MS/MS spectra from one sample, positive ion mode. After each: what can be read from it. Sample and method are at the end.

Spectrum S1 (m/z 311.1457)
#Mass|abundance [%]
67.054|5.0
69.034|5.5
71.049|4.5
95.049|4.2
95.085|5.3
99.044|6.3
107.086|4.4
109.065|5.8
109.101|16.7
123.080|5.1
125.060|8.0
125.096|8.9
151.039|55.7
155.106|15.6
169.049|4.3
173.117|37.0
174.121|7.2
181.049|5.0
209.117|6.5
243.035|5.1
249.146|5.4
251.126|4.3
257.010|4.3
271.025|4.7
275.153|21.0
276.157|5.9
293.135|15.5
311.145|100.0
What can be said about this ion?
Ion C14H24NaO6+, likely [M+Na]+ of C14H24O6; structure open. (p = 0.74). tR 2.3 min.
Peaks: 67.054 = C5H7+; 69.034 = C4H5O+; 71.049 = C4H7O+; 95.049 = C6H7O+; 95.085 = C7H11+; 99.044 = C5H7O2+; 107.086 = C8H11+; 109.065 = C7H9O+; 109.101 = C8H13+; 125.060 = C7H9O2+; 151.039 = C8H7O3+; 155.106 = C9H15O2+; 169.049 = C8H9O4+; 173.117 = C9H17O3+; 209.117 = C12H17O3+; 249.146 = C13H22NaO3+ (CH2O3 lost); 251.126 = C12H20NaO4+ (C2H4O2 lost); 293.135 = C14H22NaO5+ (H2O lost); 311.145 = C14H24NaO6+ (precursor)

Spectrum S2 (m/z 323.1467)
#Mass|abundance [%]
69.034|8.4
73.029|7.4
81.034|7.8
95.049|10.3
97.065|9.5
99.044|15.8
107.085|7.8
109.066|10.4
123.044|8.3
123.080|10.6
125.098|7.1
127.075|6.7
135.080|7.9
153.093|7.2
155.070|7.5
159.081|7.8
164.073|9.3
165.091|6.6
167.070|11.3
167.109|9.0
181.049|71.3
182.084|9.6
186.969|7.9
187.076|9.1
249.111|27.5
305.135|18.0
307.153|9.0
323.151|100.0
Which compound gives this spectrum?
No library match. Formula candidates: C15H24NaO6+, score 0.14. Neutral losses: H2O to 305.135. Fragments with one fitting formula: 109.066 C7H9O+, 107.085 C8H11+, 73.029 C3H5O2+. tR 2.4 min.

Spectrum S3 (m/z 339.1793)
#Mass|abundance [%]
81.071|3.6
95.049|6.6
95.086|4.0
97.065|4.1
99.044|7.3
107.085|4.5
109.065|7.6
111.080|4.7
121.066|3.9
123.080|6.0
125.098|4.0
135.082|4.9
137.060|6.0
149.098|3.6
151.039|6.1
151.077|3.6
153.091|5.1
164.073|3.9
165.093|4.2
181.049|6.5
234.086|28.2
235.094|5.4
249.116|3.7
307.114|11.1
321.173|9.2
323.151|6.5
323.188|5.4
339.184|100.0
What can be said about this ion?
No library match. No confident formula. Fragments with one fitting formula: 107.085 C8H11+, 95.086 C7H11+, 81.071 C6H9+. tR 2.3 min.

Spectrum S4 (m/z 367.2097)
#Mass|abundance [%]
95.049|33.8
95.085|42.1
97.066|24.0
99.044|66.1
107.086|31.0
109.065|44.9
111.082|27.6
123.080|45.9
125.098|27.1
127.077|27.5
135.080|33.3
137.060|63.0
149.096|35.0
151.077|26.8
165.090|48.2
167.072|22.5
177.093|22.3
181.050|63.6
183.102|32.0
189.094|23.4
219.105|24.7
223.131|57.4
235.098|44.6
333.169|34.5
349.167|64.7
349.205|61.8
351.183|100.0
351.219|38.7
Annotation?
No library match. No confident formula. Fragments with one fitting formula: 111.082 C7H11O+, 107.086 C8H11+, 97.066 C6H9O+, 95.085 C7H11+. tR 2.5 min.

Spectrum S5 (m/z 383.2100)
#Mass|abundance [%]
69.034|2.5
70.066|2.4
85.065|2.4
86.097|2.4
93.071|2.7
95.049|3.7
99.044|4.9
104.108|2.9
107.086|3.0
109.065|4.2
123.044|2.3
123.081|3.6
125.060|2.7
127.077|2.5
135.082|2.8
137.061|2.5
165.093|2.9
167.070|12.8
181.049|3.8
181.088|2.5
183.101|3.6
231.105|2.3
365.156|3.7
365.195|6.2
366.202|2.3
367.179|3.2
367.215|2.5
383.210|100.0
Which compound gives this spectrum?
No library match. No confident formula. Fragments with one fitting formula: 107.086 C8H11+, 104.108 C5H14NO+, 93.071 C7H9+, 86.097 C5H12N+, 70.066 C4H8N+. tR 2.3 min.

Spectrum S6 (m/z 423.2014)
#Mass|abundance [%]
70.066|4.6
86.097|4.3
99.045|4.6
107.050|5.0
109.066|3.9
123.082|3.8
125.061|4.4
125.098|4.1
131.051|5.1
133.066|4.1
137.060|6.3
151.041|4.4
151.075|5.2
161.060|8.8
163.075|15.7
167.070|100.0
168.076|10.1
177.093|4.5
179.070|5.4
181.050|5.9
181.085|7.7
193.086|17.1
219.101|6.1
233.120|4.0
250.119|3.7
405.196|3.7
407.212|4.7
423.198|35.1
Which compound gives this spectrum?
Tentatively 5,5'-Dimethoxysecoisolariciresinol, COc1cc(CC(CO)C(CO)Cc2cc(OC)c(O)c(OC)c2)cc(OC)c1O (C22H30O8, [M+H]+). (p = 0.53). tR 2.3 min.
Candidates for C22H30O8 [M+H]+, with the chance of each: 5,5'-Dimethoxysecoisolariciresinol, COc1cc(CC(CO)C(CO)Cc2cc(OC)c(O)c(OC)c2)cc(OC)c1O, p=0.53; COc1cc(CC(O)C(O)CC(O)CCc2cc(OC)c(O)c(OC)c2)ccc1O, p=0.04; none of these, p=0.43
Peaks: 99.045 = C5H7O2+; 107.050 = C7H7O+; 137.060 = C8H9O2+; 151.075 = C9H11O2+; 161.060 = C10H9O2+; 163.075 = C10H11O2+; 167.070 = C9H11O3+; 179.070 = C10H11O3+; 181.050 = C9H9O4+; 181.085 = C10H13O3+; 193.086 = C11H13O3+; 219.101 = C13H15O3+; 423.198 = C22H31O8+ (precursor)

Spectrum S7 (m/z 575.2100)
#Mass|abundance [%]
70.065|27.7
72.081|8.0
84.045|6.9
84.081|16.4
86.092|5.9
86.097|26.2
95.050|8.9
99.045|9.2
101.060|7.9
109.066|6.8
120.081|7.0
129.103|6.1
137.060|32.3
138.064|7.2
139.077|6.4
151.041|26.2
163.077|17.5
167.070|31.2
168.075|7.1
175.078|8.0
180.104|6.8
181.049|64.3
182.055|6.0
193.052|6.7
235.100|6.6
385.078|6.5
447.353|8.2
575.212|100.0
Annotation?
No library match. No confident formula. Fragments with one fitting formula: 129.103 C6H13N2O+, 120.081 C8H10N+, 109.066 C7H9O+, 95.050 C6H7O+, 86.097 C5H12N+, 84.081 C5H10N+, 84.045 C4H6NO+, 72.081 C4H10N+, 70.065 C4H8N+. tR 2.5 min.

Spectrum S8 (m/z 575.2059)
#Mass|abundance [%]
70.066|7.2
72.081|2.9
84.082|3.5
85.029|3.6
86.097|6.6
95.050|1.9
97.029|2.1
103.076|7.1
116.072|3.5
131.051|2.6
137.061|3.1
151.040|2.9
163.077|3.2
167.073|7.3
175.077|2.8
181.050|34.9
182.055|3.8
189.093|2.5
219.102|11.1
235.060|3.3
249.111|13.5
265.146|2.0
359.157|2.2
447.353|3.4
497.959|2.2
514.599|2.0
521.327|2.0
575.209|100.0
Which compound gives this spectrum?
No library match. No confident formula. Fragments with one fitting formula: 116.072 C5H10NO2+, 103.076 C5H11O2+, 95.050 C6H7O+, 86.097 C5H12N+, 85.029 C4H5O2+, 84.082 C5H10N+, 72.081 C4H10N+, 70.066 C4H8N+. tR 2.3 min.

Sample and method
Source: Homo sapiens
Instrument: Q Exactive
Preparation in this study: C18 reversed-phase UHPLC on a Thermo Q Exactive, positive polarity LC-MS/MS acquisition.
Material: feces
Method: C18 RP-UHPLC, positive mode, Q Exactive
Dataset: ONR HumanStudy
Keywords: Sleep
Repository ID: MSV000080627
